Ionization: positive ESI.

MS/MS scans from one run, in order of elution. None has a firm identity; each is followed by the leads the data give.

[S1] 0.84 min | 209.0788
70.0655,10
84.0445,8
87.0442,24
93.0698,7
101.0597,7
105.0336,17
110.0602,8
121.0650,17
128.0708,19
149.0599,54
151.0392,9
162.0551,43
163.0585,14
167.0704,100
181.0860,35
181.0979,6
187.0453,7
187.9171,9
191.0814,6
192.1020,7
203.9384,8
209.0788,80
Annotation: By mass alone: 128.0708 C6H10NO2+, 101.0597 C5H9O2+, 93.0698 C7H9+, 87.0442 C4H7O2+, 84.0445 C4H6NO+, 70.0655 C4H8N+.

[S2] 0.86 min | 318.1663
68.0764,5
70.0654,6 <C4H8N+>
84.0446,11 <C4H6NO+>
86.0965,42 <C5H12N+>
91.8877,7
96.0445,14 <C5H6NO+>
102.0549,30 <C4H8NO2+>
113.0711,8 <C5H9N2O+>
115.9710,7
117.1435,7
124.0396,25 <C6H6NO2+>
132.1021,45 <C6H14NO2+>
141.0661,100 <C6H9N2O2+>
156.1642,6
159.0765,69 <C6H11N2O3+>
187.0716,43 <C7H11N2O4+>
193.8664,6
210.9454,7
243.1357,8
288.1856,6
301.1176,16
Annotation: Tentatively Gly-Glu-Leu, CC(C)CC(NC(=O)C(CCC(=O)O)NC(=O)CN)C(=O)O or a related isomer (C13H23N3O6, [M+H]+). Likely class: Carboxylic acids and derivatives. Confidence 0.51.
Structure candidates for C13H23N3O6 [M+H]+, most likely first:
  Gly-Glu-Leu, CC(C)CC(NC(=O)C(CCC(=O)O)NC(=O)CN)C(=O)O, p=33%
  Gly-Glu-Ile, CCC(C)C(NC(=O)C(CCC(=O)O)NC(=O)CN)C(=O)O, p=9%
  none of these, p=58%

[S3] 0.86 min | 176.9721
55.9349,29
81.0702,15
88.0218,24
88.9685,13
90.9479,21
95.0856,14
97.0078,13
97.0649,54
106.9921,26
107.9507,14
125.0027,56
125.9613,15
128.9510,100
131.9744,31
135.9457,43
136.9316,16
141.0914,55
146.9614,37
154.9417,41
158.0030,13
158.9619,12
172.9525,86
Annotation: Reads as inorganic or metal-containing ion. Confidence 0.80.

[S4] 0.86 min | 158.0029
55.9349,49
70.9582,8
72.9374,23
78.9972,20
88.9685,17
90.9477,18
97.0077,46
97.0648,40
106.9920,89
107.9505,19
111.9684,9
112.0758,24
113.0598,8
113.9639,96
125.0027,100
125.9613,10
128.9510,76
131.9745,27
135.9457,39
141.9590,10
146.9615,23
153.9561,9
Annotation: Reads as iron adduct ion (FeC5H10O2+). Confidence 0.97.

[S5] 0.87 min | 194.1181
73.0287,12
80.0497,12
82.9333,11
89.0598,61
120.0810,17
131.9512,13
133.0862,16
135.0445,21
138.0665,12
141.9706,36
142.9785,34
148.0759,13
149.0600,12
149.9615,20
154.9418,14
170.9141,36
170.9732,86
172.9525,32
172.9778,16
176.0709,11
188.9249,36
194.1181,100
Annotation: The ion is C11H16NO2+. A better scan would help confirm this. Some main peaks are unassigned, so the spectrum may be mixed.

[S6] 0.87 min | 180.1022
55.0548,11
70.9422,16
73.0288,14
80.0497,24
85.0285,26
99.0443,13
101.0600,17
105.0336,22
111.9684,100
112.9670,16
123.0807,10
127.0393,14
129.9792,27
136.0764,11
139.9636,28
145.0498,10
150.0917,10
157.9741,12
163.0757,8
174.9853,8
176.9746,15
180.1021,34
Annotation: Losses from the precursor: CH2O to 150.0917. By mass alone: 150.0917 C9H12NO+, 136.0764 C8H10NO+, 123.0807 C8H11O+, 101.0600 C5H9O2+, 99.0443 C5H7O2+, 85.0285 C4H5O2+, 80.0497 C5H6N+, 73.0288 C3H5O2+, 55.0548 C4H7+.

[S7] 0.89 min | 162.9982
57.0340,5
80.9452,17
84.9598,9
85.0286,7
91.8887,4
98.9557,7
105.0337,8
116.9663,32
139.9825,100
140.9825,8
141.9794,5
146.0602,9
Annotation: Reads as inorganic or metal-containing ion. Confidence 0.80.

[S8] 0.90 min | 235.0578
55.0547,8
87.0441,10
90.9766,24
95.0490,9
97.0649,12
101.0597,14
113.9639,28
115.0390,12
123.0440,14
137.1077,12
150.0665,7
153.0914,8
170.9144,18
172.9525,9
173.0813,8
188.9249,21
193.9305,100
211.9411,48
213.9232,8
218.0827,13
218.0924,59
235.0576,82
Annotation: Reads as inorganic or metal-containing ion. A better scan would help confirm this. Confidence 0.78.

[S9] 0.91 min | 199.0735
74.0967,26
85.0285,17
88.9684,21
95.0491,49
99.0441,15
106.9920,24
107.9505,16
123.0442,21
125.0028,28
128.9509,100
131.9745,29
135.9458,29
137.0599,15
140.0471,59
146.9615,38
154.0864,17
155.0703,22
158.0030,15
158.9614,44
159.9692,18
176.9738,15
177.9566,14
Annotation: Reads as calcium adduct ion (CaC5H16N2O2Na+). A better scan would help confirm this. Confidence 0.72.

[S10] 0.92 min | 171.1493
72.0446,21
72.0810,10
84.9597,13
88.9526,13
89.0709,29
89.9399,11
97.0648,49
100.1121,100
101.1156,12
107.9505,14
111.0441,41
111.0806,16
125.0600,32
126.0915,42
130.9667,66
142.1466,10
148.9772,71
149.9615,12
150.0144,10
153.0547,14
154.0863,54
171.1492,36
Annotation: Ion formula probably C9H19N2O+. Some main peaks are unassigned, so the spectrum may be mixed.

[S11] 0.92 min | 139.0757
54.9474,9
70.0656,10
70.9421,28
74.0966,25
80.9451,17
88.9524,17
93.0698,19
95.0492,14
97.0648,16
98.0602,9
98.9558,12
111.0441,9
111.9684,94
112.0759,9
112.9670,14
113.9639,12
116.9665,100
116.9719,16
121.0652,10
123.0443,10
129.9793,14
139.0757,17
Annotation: Ion formula probably C8H11O2+. Another ion of the same compound would help confirm this. Some main peaks are unassigned, so the spectrum may be mixed.

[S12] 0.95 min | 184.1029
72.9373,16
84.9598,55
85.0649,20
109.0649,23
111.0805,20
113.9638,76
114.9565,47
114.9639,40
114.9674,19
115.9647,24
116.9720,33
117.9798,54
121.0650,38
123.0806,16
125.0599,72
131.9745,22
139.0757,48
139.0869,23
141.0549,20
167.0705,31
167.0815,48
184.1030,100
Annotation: Not annotated.

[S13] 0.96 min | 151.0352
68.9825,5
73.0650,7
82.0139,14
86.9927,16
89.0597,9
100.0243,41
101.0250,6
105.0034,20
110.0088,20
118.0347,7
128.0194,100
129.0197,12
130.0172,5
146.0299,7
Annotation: Reads as magnesium adduct ion (MgC5H7N2O2+). Confidence 0.79.

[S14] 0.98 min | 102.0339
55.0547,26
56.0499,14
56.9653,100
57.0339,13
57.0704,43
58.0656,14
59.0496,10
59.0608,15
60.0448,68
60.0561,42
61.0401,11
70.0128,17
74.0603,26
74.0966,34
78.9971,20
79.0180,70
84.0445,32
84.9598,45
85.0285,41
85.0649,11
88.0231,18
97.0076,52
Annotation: Unknown.

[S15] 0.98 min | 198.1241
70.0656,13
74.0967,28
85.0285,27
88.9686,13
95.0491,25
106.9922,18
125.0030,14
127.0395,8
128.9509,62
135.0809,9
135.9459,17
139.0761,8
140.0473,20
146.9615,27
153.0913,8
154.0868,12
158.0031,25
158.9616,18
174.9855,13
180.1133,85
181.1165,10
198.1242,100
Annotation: Ion formula probably C9H16N3O2+. This spectrum alone may not be enough to confirm it.

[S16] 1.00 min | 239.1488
84.0445,5
89.0597,100 <C4H9O2+>
90.0630,5
114.0552,9
133.0862,39 <C6H13O3+>
142.0501,15
142.9481,4
143.0535,6
163.0754,6
193.0696,5
193.9304,5
195.1233,4 <C8H19O5+>
221.1281,5
239.1491,9 <precursor>
Annotation: [M+H]+ of C10H22O6; best candidate, uncertain: pentaethylene glycol, OCCOCCOCCOCCOCCO. Confidence 0.51.
Structure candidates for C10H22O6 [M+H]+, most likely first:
  pentaethylene glycol, OCCOCCOCCOCCOCCO, p=51%
  none of these, p=49%

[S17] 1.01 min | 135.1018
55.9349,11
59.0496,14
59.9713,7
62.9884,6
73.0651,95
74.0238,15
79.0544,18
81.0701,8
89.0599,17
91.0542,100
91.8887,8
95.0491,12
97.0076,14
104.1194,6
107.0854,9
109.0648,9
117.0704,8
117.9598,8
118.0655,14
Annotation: The ion is C6H15O3+.

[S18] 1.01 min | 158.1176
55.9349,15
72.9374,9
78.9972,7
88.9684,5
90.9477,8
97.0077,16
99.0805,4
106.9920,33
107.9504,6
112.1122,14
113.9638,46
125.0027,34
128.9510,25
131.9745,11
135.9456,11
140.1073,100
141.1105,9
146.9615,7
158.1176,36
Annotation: The ion is C8H16NO2+. Some main peaks are unassigned, so the spectrum may be mixed.

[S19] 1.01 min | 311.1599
55.0547,10 <C4H7+>
59.0496,2 <C3H7O+>
70.0653,3 <C4H8N+>
83.0494,3 <C5H7O+>
89.0521,2
101.0598,22 <C5H9O2+>
111.0554,40 <C5H7N2O+>
118.0864,7 <C5H12NO2+>
120.1551,2
193.0980,3 <C10H13N2O2+>
195.0658,4 <C10H11O4+>
211.1079,49 <C10H15N2O3+>
212.1112,5
254.8706,4
270.0006,2
311.1600,100 <precursor>
Annotation: Ion formula probably C15H23N2O5+. A better scan would help confirm this. Confidence 0.72.

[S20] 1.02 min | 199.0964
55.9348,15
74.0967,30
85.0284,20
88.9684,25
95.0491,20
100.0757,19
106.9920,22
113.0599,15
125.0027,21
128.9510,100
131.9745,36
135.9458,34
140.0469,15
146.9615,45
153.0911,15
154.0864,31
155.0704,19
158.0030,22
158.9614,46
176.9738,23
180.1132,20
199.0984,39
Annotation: The ion is C10H15O4+. A better scan would help confirm this. Some main peaks are unassigned, so the spectrum may be mixed.

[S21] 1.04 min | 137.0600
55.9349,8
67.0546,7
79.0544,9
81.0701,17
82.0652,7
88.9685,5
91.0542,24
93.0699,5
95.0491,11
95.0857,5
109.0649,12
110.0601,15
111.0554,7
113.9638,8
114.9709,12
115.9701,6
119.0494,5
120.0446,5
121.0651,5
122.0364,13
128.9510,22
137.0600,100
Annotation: The ion is C8H9O2+.

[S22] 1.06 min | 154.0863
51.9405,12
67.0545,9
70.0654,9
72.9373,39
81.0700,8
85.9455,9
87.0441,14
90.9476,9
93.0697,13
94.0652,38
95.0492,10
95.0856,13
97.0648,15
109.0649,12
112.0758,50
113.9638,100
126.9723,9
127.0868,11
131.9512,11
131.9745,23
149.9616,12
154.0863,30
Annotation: Ion formula probably C8H12NO2+.
